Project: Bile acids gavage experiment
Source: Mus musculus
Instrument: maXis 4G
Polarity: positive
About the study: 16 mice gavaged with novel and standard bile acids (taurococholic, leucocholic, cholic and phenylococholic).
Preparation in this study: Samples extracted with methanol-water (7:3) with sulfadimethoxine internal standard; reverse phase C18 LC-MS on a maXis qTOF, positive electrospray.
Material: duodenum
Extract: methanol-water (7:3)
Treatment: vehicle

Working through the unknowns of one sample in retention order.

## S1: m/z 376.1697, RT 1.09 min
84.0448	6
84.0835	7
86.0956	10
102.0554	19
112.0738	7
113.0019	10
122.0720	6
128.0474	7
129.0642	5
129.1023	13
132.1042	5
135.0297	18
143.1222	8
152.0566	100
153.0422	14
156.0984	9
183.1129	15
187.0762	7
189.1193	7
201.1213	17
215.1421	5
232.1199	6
Fragments with one fitting formula: 102.0554 C4H8NO2+, 84.0448 C4H6NO+.

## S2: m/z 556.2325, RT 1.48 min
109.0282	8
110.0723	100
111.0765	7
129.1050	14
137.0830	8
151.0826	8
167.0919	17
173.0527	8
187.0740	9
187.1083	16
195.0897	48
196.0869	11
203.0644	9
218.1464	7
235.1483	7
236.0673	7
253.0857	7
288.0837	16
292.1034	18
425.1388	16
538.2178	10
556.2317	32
Fragments with one fitting formula: 167.0919 C6H15O5+.

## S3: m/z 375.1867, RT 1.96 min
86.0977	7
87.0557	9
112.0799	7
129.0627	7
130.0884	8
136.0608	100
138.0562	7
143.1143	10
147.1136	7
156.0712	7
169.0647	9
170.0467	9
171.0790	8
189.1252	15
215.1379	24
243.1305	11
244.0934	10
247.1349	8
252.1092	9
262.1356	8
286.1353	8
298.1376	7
Fragments with one fitting formula: 147.1136 C6H15N2O2+, 87.0557 C3H7N2O+.

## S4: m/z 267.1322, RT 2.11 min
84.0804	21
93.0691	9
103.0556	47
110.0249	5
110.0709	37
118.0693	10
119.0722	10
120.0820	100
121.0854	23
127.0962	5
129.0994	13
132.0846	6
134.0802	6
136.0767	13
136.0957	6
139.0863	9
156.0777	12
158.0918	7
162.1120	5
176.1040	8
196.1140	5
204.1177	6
Best ion formula, uncertain: C13H19N2O4+. Confidence 0.56.
Peak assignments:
- m/z 84.0804 C5H10N+
- m/z 110.0249 C5H4NO2+
- m/z 120.0820 C8H10N+
- m/z 136.0767 C8H10NO+
- m/z 139.0863 C7H11N2O+
- m/z 162.1120 C7H16NO3+

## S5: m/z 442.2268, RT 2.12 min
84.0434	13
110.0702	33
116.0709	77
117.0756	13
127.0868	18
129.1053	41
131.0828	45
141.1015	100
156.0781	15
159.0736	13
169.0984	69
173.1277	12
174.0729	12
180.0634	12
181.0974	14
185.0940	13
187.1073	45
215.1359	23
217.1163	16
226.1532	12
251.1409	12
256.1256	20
Ion C19H32N5O7+, likely [M+H]+ of C19H31N5O7; structure open. A better scan would help confirm this. Confidence 0.88.
Possible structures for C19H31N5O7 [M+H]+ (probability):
- CC(N)C(=O)NC(CO)C(=O)N1CCCC1C(=O)NC(C)C(=O)N1CCCC1C(=O)O (in silico), p=9%
- CC(NC(=O)C1CCCN1C(=O)C(C)NC(=O)C(N)CO)C(=O)N1CCCC1C(=O)O (in silico), p=5%
- not listed, p=86%
Peak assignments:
- m/z 116.0709 C5H10NO2+
- m/z 127.0868 C6H11N2O+
- m/z 131.0828 C5H11N2O2+
- m/z 169.0984 C8H13N2O2+
- m/z 181.0974 C9H13N2O2+
- m/z 187.1073 C8H15N2O3+
- m/z 256.1256 C6H18N5O6+

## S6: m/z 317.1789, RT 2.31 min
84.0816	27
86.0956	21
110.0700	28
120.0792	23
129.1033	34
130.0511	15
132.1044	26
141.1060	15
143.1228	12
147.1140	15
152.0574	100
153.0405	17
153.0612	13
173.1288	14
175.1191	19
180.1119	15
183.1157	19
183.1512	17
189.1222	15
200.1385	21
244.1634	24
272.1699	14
Fragments with one fitting formula: 173.1288 C8H17N2O2+, 129.1033 C6H13N2O+, 84.0816 C5H10N+. Possible markers: 84.0816 (lysine or pipecolate immonium).

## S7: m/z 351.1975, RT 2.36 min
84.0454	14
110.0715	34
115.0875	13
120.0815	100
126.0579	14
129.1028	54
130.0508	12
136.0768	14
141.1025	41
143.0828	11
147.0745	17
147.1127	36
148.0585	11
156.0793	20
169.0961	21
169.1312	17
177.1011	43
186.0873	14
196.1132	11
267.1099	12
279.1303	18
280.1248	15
Fragments with one fitting formula: 147.1127 C6H15N2O2+, 141.1025 C7H13N2O+, 130.0508 C5H8NO3+, 129.1028 C6H13N2O+, 120.0815 C8H10N+, 115.0875 C5H11N2O+, 110.0715 C5H8N3+. Possible markers: 120.0815 (phenylalanine immonium), 110.0715 (histidine immonium).

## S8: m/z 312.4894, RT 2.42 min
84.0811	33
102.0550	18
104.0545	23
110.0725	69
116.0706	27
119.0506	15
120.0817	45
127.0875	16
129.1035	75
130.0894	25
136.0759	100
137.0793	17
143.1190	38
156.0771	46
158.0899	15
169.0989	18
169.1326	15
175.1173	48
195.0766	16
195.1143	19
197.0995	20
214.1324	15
Fragments with one fitting formula: 102.0550 C4H8NO2+, 84.0811 C5H10N+. Possible markers: 84.0811 (lysine or pipecolate immonium).

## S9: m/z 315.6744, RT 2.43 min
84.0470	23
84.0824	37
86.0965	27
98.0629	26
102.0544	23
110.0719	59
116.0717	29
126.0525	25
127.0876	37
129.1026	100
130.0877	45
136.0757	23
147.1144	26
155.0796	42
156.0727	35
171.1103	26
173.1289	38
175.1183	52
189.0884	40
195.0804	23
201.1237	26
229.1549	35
Fragments with one fitting formula: 86.0965 C5H12N+. Possible markers: 86.0965 (leucine or isoleucine immonium).

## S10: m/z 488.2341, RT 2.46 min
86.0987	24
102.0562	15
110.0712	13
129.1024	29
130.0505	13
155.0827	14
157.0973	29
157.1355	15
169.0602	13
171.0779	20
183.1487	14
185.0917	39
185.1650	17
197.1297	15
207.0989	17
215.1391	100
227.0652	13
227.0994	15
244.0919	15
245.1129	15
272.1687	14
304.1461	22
Fragments with one fitting formula: 157.0973 C7H13N2O2+, 130.0505 C5H8NO3+, 129.1024 C6H13N2O+, 110.0712 C5H8N3+.

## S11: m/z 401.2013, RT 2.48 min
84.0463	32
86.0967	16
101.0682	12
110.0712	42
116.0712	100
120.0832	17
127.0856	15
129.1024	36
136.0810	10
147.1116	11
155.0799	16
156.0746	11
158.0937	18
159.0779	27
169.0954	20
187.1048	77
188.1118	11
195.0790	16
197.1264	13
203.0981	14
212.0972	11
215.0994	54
Fragments with one fitting formula: 129.1024 C6H13N2O+, 116.0712 C5H10NO2+, 110.0712 C5H8N3+, 86.0967 C5H12N+. Possible markers: 110.0712 (histidine immonium), 86.0967 (leucine or isoleucine immonium).

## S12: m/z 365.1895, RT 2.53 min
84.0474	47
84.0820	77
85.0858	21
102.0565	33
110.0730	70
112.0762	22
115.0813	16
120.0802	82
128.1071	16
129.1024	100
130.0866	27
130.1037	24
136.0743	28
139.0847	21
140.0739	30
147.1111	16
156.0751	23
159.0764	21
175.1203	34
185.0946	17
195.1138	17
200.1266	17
Fragments with one fitting formula: 159.0764 C6H11N2O3+, 130.0866 C6H12NO2+, 129.1024 C6H13N2O+, 128.1071 C7H14NO+, 112.0762 C6H10NO+.

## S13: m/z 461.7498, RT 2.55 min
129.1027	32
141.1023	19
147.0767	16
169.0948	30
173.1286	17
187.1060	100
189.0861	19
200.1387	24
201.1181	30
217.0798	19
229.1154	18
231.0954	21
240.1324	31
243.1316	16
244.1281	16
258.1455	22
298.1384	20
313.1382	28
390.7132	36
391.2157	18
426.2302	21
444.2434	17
Fragments with one fitting formula: 147.0767 C5H11N2O3+, 129.1027 C6H13N2O+.

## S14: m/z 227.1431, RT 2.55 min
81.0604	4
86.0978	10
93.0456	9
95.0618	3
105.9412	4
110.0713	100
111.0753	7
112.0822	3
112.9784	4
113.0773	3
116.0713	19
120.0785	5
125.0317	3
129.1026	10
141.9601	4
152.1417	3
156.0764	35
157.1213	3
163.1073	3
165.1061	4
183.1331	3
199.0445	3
Not annotated.

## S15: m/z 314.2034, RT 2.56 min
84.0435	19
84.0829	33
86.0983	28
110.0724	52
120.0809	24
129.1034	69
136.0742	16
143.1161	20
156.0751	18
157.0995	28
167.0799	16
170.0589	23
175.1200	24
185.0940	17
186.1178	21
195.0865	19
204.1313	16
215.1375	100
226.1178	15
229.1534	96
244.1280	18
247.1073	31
No confident match or formula.

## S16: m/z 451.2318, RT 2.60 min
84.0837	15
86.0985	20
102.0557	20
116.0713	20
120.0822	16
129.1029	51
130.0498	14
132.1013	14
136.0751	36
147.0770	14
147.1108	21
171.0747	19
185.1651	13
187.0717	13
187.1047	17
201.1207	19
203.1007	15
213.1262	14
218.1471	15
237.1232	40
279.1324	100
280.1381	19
Fragments with one fitting formula: 147.0770 C5H11N2O3+, 130.0498 C5H8NO3+, 129.1029 C6H13N2O+, 116.0713 C5H10NO2+, 102.0557 C4H8NO2+.

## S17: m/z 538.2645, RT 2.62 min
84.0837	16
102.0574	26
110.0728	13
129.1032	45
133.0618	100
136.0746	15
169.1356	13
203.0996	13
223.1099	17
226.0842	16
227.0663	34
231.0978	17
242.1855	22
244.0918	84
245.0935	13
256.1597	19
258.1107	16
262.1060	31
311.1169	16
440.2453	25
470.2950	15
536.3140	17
Fragments with one fitting formula: 129.1032 C6H13N2O+.

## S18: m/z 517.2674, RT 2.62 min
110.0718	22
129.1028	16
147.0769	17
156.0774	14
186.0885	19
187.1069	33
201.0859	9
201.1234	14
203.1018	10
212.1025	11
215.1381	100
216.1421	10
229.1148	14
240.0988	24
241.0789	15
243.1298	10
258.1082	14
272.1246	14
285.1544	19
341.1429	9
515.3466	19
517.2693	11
Fragments with one fitting formula: 156.0774 C6H10N3O2+, 147.0769 C5H11N2O3+, 129.1028 C6H13N2O+, 110.0718 C5H8N3+. Possible markers: 110.0718 (histidine immonium).

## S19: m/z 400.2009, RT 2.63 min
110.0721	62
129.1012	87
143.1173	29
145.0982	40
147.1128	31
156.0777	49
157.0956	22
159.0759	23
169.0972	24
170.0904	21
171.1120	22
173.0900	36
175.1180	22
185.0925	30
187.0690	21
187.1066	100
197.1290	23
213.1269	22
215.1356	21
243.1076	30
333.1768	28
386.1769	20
Fragments with one fitting formula: 147.1128 C6H15N2O2+.

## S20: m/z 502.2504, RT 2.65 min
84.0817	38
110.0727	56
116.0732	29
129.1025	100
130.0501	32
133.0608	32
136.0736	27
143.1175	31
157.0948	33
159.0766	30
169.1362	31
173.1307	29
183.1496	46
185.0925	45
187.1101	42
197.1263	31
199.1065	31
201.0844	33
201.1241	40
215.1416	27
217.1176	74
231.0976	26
Fragments with one fitting formula: 159.0766 C6H11N2O3+, 130.0501 C5H8NO3+, 129.1025 C6H13N2O+, 84.0817 C5H10N+. Possible markers: 84.0817 (lysine or pipecolate immonium).

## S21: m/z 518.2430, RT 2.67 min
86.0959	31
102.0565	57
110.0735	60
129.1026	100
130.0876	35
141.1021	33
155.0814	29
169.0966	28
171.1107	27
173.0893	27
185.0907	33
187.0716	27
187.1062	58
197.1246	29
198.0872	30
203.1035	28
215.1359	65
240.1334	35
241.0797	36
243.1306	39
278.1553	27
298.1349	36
Fragments with one fitting formula: 129.1026 C6H13N2O+.

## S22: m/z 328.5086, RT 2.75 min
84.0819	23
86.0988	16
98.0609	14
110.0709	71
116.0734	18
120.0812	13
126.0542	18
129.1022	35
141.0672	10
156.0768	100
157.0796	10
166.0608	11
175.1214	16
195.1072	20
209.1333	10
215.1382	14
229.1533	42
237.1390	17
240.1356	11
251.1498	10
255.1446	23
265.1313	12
Fragments with one fitting formula: 120.0812 C8H10N+, 110.0709 C5H8N3+, 98.0609 C5H8NO+. Possible markers: 110.0709 (histidine immonium).
